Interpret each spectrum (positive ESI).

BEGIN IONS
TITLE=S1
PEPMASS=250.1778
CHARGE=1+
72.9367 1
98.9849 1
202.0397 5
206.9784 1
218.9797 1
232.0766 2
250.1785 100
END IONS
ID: Ion formula C13H25NNaO2+; adduct and structure open. Another ion of the same compound would help confirm this. Elutes at 12.1 min. CE 32.

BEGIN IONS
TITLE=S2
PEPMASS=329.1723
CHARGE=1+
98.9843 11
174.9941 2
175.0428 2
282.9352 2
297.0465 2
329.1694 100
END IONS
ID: No confident formula. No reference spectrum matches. Elutes at 12.1 min. CE 32.

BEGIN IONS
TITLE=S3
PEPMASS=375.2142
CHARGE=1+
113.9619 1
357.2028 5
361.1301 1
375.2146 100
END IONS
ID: [M+Na]+ of C20H32O5; a weak lead is Prostaglandin E2, CCCCCC(O)C=CC1C(O)CC(=O)C1CC=CCCCC(=O)O or something close to it. Confidence 0.52. Elutes at 12.1 min. CE 32.
Possible structures for C20H32O5 [M+Na]+ (probability): Prostaglandin E2, CCCCCC(O)C=CC1C(O)CC(=O)C1CC=CCCCC(=O)O 41% | PGI2, CCCCCC(O)C=CC1C(O)CC2OC(=CCCCC(=O)O)CC21 21% | PGD2 (LMFA03010004), CCCCCC(O)C=CC1C(=O)CC(O)C1CC=CCCCC(=O)O 8% | CCCCCC1C(=O)CC(O)C1C=CC(O)CC=CCCCC(=O)O 5% | Prostaglandin H2, CCCCCC(O)C=CC1C2CC(OO2)C1CC=CCCCC(=O)O 3% | none of these 22%
Peaks: 375.2146 C20H32NaO5+ (precursor) | 357.2028 C20H30NaO4+ (loss of H2O)

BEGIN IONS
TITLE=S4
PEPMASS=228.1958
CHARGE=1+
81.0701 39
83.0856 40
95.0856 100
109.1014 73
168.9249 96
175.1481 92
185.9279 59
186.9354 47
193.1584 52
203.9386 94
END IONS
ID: Mass differences fit H2O + NH3 to 193.1584. Low-mass fragments fit 109.1014 C8H13+, 95.0856 C7H11+, 83.0856 C6H11+, 81.0701 C6H9+. No confident formula. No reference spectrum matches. Elutes at 12.1 min. CE 32.

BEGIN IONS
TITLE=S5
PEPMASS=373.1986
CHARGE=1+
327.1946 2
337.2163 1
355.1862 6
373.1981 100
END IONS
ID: Ion formula C20H30NaO5+; adduct and structure open. This scan alone may not settle the call. Elutes at 12.1 min. CE 32.

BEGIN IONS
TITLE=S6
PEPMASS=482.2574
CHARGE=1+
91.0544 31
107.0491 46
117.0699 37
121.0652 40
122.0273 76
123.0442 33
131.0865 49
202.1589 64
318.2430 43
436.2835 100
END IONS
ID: Likely formula C25H39NO6S ([M+H]+, ion C25H40NO6S+). This scan alone may not settle the call. Confidence 0.87. The spectrum may be mixed. Elutes at 12.1 min. CE 32.
Peaks: 436.2835 C25H40O6+• | 318.2430 C20H32NO2+ | 202.1589 C14H20N+ | 131.0865 C10H11+ | 123.0442 C7H7O2+ | 122.0273 C3H8NO2S+ | 121.0652 C8H9O+ | 117.0699 C9H9+ | 107.0491 C7H7O+ | 91.0544 C7H7+

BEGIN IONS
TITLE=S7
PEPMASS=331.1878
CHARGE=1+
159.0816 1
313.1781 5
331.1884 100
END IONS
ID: Tentative composition C18H28NaO4+. This scan alone may not settle the call. Confidence 0.89. Elutes at 12.1 min. CE 32.
Peaks: 331.1884 C18H28NaO4+ (precursor) | 313.1781 C18H26NaO3+ (loss of H2O) | 159.0816 C11H11O+

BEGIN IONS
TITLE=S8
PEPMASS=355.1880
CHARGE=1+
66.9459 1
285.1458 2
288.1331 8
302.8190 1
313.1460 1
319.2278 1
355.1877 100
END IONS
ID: Tentative composition C20H28NaO4+. Confidence 0.51. Elutes at 12.1 min. CE 32.
Possible structures for C20H28O4 [M+Na]+ (probability): CC(=CC1CC(C)=CC(=O)O1)CCCC(C)C1=CC(=O)C(C)(C)O1 22% | none of these 78%
Peaks: 355.1877 C20H28NaO4+ (precursor) | 288.1331 C15H21NaO4+• | 285.1458 C16H22NaO3+ (loss of C4H6O)

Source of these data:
Source: Homo sapiens
MS platform: Thermo Q Exactive HF-X Orbitrap
Clinical group: low semen quality
Birth outcome: Not-live birth
Material: seminal plasma
This injection: seminal quality: LSQ
Study: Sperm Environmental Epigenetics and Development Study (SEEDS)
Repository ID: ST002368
